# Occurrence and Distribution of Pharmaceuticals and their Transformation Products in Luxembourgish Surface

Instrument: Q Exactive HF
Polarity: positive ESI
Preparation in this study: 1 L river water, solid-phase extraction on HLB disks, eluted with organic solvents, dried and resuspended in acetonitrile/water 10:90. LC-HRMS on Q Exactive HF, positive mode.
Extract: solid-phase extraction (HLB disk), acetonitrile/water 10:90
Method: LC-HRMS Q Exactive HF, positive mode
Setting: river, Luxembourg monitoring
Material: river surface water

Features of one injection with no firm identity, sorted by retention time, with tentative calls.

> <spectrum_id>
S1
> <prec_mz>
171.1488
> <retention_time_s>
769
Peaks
(55.054) 2 C4H7+ loss of C5H12N2O
(57.070) 6 C4H9+ loss of C5H10N2O
(69.070) 2 C5H9+ loss of C4H10N2O
(72.044) 16 C3H6NO+ loss of C6H13N
(73.028) 4
(83.085) 7 C6H11+ loss of C3H8N2O
(87.044) 3
(89.071) 45 C3H9N2O+ loss of C6H10
(107.086) 2 C8H11+ loss of CH8N2O
(111.080) 3 C7H11O+ loss of C2H8N2
(115.039) 2
(125.096) 6 C8H13O+ loss of CH6N2
(143.086) 2
(153.091) 7
(154.123) 2 C9H16NO+ loss of NH3
(156.093) 2
(157.018) 17
(171.149) 100 C9H19N2O+ (precursor)
-> [M+H]+ of C9H18N2O; a weak lead is 3-Cyclohexyl-1,1-dimethylurea, CN(C)C(=O)NC1CCCCC1 or something close to it. Estimated probability 0.57.
Possible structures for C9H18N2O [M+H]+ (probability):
3-Cyclohexyl-1,1-dimethylurea, CN(C)C(=O)NC1CCCCC1, p=29%
none of these, p=71%

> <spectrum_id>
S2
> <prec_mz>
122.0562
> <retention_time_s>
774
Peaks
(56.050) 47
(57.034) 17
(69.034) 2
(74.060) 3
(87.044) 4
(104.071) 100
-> Fragments with one fitting formula: 57.034 C3H5O+, 56.050 C3H6N+. Formula: undetermined. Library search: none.

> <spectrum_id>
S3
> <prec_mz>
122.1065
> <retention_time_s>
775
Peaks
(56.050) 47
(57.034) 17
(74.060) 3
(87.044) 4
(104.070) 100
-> Formula: undetermined. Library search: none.

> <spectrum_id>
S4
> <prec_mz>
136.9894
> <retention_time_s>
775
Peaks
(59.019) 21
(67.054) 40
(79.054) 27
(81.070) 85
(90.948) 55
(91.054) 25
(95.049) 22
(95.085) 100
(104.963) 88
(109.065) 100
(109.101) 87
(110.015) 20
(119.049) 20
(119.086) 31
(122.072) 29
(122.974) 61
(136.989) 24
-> Probably not a sample metabolite as such: iron adduct ion, FeC2H9O3+. This scan alone may not settle the call. Estimated probability 0.95.

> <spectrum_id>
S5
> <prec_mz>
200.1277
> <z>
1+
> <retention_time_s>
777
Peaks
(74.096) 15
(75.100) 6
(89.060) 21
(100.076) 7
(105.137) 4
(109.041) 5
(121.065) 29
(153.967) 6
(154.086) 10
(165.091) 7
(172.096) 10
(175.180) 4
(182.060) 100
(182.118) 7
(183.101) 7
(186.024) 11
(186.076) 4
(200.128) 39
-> Tentative composition C10H18NO3+.

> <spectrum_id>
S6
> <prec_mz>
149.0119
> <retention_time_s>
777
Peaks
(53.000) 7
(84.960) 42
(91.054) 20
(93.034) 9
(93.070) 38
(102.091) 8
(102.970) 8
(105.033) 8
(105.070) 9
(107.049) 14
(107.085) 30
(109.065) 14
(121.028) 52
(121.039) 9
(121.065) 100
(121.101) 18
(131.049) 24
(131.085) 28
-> Formula: undetermined. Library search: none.

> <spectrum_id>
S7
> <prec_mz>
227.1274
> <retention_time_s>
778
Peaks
(81.070) 3
(89.060) 22 C4H9O2+ loss of C8H10O2
(90.977) 12
(91.054) 3 C7H7+ loss of C5H12O4
(93.070) 14 C7H9+ loss of C5H10O4
(95.049) 4 C6H7O+ loss of C6H12O3
(121.065) 76 C8H9O+ loss of C4H10O3
(121.101) 3 C9H13+ loss of C3H6O4
(126.091) 3
(139.075) 5 C8H11O2+ loss of C4H8O2
(149.096) 4 C10H13O+ loss of C2H6O3
(165.091) 9 C10H13O2+ loss of C2H6O2
(167.070) 8 C9H11O3+ loss of C3H8O
(167.107) 5 C10H15O2+ loss of C2H4O2
(191.107) 4 C12H15O2+ loss of 2 H2O
(209.117) 4 C12H17O3+ loss of H2O
(210.113) 5
(227.126) 100 C12H19O4+ (precursor)
-> Likely formula C12H18O4 ([M+H]+, ion C12H19O4+). Estimated probability 0.77.
Possible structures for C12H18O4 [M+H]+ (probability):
2-[2-(2-phenoxyethoxy)ethoxy]ethanol, OCCOCCOCCOc1ccccc1, p=41%
none of these, p=59%

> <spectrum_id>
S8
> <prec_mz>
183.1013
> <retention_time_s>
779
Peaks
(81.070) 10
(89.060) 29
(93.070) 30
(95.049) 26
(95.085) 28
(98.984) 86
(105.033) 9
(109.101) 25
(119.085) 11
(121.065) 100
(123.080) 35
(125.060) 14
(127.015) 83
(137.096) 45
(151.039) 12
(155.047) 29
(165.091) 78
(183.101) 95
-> Mass differences fit H2O to 165.091, CH2O2 to 137.096, C2H4O2 to 123.080, C2H2O3 to 109.101. Fragments with one fitting formula: 119.085 C9H11+, 109.101 C8H13+, 95.085 C7H11+, 93.070 C7H9+, 89.060 C4H9O2+, 81.070 C6H9+. Possible markers: 89.060 (polyethylene glycol unit). Formula: undetermined. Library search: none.

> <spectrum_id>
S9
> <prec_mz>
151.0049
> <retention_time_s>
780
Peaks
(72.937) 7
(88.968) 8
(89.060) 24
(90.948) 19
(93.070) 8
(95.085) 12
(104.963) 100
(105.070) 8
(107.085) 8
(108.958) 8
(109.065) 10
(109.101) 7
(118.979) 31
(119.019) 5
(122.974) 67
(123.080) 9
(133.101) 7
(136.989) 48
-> Likely inorganic or metal-containing ion. Estimated probability 0.80.

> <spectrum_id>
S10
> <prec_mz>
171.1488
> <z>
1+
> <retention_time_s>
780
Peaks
(57.070) 5 C4H9+ loss of C5H10N2O
(69.070) 2 C5H9+ loss of C4H10N2O
(72.044) 15 C3H6NO+ loss of C6H13N
(73.028) 4
(83.085) 6 C6H11+ loss of C3H8N2O
(87.044) 2
(89.071) 42 C3H9N2O+ loss of C6H10
(93.070) 2 C7H9+ loss of C2H10N2O
(97.065) 2
(107.085) 3 C8H11+ loss of CH8N2O
(111.080) 5 C7H11O+ loss of C2H8N2
(125.096) 8 C8H13O+ loss of CH6N2
(139.075) 2
(143.085) 2
(153.036) 2
(153.091) 9
(157.018) 14
(171.149) 100 C9H19N2O+ (precursor)
-> [M+H]+ of C9H18N2O; a weak lead is 3-Cyclohexyl-1,1-dimethylurea, CN(C)C(=O)NC1CCCCC1 or something close to it. Estimated probability 0.57.
Possible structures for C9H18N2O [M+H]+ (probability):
3-Cyclohexyl-1,1-dimethylurea, CN(C)C(=O)NC1CCCCC1, p=29%
none of these, p=71%

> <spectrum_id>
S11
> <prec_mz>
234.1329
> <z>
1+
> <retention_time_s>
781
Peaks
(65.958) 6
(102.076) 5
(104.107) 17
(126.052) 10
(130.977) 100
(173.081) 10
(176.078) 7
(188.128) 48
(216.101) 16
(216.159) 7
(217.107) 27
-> Tentative composition C10H20NO5+. This scan alone may not settle the call.

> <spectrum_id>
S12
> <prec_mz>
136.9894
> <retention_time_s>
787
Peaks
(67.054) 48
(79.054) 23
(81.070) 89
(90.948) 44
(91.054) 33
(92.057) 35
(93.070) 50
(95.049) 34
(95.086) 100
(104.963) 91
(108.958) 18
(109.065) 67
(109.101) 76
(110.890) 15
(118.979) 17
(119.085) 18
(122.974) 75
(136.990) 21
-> Probably not a sample metabolite as such: iron adduct ion, FeC2H9O3+. This scan alone may not settle the call. Estimated probability 0.95.

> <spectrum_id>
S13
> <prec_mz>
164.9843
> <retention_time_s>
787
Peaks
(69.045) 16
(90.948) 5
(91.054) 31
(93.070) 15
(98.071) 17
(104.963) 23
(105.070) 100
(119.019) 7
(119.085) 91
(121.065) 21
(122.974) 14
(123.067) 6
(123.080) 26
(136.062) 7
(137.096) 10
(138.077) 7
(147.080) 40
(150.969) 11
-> Probably not a sample metabolite as such: iron adduct ion, FeC3H9O4+. This scan alone may not settle the call. Estimated probability 0.95.

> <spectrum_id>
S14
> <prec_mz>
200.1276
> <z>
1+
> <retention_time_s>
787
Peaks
(71.086) 10 C5H11+ loss of C5H7NO3
(74.060) 10 C3H8NO+ loss of C7H10O2
(74.096) 27 C4H12N+ loss of C6H6O3
(88.076) 22 C4H10NO+ loss of C6H8O2
(89.060) 48 C4H9O2+ loss of C6H9NO
(96.044) 9 C5H6NO+ loss of C5H12O2
(100.076) 10 C5H10NO+ loss of C5H8O2
(121.065) 76 C8H9O+ loss of C2H9NO2
(153.967) 22
(165.091) 13 C10H13O2+ loss of H2O + NH3
(172.076) 29
(172.097) 11 C8H14NO3+ loss of C2H4
(178.833) 11
(182.096) 37
(182.117) 10 C10H16NO2+ loss of H2O
(183.101) 25 C10H15O3+ loss of NH3
(186.024) 31
(200.128) 100 C10H18NO3+ (precursor)
-> Likely formula C10H17NO3 ([M+H]+, ion C10H18NO3+). Estimated probability 0.73.

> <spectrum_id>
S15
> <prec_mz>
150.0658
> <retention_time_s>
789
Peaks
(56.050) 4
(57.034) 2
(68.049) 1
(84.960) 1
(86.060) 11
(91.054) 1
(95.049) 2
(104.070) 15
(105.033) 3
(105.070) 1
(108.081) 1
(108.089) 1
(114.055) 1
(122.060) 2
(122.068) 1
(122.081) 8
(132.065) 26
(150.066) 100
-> Tentative composition C7H8N3O+.

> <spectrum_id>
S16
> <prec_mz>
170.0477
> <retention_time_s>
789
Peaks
(70.065) 9 C4H8N+ loss of H4O4S
(85.065) 2
(95.085) 2
(108.011) 9 C2H6NO2S+ loss of C2H6O2
(110.060) 3
(134.027) 3 C4H8NO2S+ loss of 2 H2O
(138.091) 4
(140.107) 2
(152.037) 71 C4H10NO3S+ loss of H2O
(152.070) 2
(152.107) 2
(152.114) 2
(170.048) 100 C4H12NO4S+ (precursor)
-> Tentatively 2-(2-hydroxyethylamino)ethanesulfonic acid, O=S(=O)(O)CCNCCO (C4H11NO4S, [M+H]+). Likely class: Organic sulfonic acids and derivatives. This scan alone may not settle the call. Estimated probability 0.70.
Possible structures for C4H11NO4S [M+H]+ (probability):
2-(2-hydroxyethylamino)ethanesulfonic acid, O=S(=O)(O)CCNCCO, p=70%
none of these, p=30%

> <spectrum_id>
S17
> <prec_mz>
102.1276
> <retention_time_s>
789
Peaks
(56.050) 1
(57.070) 1 C4H9+ loss of C2H7N
(58.065) 7 C3H8N+ loss of C3H8
(60.045) 1
(72.081) 2 C4H10N+ loss of C2H6
(74.060) 3
(74.096) 12 C4H12N+ loss of C2H4
(85.028) 1
(102.128) 100 C6H16N+ (precursor)
-> Likely Triethylamine, CCN(CC)CC (C6H15N, [M+H]+). Likely class: Organonitrogen compounds. Estimated probability 0.76.
Possible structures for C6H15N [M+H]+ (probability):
Triethylamine, CCN(CC)CC, p=76%
none of these, p=24%

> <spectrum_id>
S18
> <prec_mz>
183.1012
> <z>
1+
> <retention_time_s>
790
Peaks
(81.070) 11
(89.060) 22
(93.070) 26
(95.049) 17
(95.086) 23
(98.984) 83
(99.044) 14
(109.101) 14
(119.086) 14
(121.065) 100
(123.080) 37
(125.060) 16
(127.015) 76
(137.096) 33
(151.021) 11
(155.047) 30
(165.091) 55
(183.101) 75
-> Mass differences fit H2O to 165.091, CH2O2 to 137.096, C2H4O2 to 123.080, CH2O2 + H2O to 119.086. Fragments with one fitting formula: 119.086 C9H11+, 109.101 C8H13+, 95.086 C7H11+, 93.070 C7H9+, 89.060 C4H9O2+, 81.070 C6H9+. Possible markers: 89.060 (polyethylene glycol unit). Formula: undetermined. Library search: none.

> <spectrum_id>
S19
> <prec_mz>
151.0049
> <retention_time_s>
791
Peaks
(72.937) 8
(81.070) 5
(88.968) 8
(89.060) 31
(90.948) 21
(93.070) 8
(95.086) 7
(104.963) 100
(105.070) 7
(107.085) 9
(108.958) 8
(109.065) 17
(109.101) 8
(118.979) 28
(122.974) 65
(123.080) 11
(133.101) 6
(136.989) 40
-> Likely inorganic or metal-containing ion. Estimated probability 0.80.

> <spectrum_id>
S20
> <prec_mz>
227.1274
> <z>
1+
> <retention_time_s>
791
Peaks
(89.060) 32 C4H9O2+ loss of C8H10O2
(90.977) 10
(91.054) 4 C7H7+ loss of C5H12O4
(93.070) 23 C7H9+ loss of C5H10O4
(95.049) 5 C6H7O+ loss of C6H12O3
(95.086) 4 C7H11+ loss of C5H8O4
(121.065) 100 C8H9O+ loss of C4H10O3
(121.101) 4 C9H13+ loss of C3H6O4
(125.096) 3
(147.080) 4
(163.112) 4
(165.089) 23
(167.107) 4
(181.122) 6 C11H17O2+ loss of CH2O2
(191.107) 3
(195.100) 4
(209.117) 8 C12H17O3+ loss of H2O
(227.126) 64 C12H19O4+ (precursor)
-> Likely formula C12H18O4 ([M+H]+, ion C12H19O4+). Estimated probability 0.79.
Possible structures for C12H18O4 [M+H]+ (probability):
2-[2-(2-phenoxyethoxy)ethoxy]ethanol, OCCOCCOCCOc1ccccc1, p=42%
none of these, p=58%

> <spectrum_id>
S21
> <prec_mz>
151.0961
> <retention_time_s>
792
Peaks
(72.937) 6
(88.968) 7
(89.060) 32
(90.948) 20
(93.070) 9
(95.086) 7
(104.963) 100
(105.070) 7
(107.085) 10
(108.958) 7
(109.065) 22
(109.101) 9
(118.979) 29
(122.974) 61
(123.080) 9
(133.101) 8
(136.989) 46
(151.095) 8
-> Likely formula C6H14O4 ([M+H]+, ion C6H15O4+). Much of the strong signal is not assigned to this ion.

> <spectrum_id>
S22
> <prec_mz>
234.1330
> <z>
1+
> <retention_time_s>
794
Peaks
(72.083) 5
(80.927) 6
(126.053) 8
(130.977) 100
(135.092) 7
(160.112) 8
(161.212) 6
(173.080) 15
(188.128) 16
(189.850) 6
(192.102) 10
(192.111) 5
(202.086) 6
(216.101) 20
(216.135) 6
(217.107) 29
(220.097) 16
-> Tentative composition C10H20NO5+. This scan alone may not settle the call.

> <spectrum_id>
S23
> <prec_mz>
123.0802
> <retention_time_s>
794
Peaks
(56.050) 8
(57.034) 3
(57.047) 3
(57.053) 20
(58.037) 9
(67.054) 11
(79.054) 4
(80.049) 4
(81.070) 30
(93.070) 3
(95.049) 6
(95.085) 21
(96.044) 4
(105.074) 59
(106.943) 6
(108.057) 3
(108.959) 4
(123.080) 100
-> Likely formula C8H10O ([M+H]+, ion C8H11O+).

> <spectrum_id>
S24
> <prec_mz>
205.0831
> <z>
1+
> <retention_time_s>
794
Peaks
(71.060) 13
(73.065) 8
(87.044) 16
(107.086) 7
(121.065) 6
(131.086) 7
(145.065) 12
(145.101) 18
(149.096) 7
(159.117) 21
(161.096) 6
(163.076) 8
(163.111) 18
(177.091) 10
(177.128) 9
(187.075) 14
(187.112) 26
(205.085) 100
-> Fragments with one fitting formula: 107.086 C8H11+, 87.044 C4H7O2+, 71.060 C3H7N2+. Formula: undetermined. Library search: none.

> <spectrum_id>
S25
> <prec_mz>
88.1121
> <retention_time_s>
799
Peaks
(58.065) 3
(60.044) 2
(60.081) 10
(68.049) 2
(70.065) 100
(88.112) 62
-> Ion formula C5H14N+; adduct and structure open.
